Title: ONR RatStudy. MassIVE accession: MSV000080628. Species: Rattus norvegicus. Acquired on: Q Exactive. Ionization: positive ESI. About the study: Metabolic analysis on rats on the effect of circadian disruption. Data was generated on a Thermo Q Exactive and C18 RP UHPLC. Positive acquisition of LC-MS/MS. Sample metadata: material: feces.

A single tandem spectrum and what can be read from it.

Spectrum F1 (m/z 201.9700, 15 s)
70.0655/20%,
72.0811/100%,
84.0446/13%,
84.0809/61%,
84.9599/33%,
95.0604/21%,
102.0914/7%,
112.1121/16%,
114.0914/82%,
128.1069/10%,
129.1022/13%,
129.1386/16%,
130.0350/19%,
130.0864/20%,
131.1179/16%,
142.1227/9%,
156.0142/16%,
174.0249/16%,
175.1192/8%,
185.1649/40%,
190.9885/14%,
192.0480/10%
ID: Not annotated.
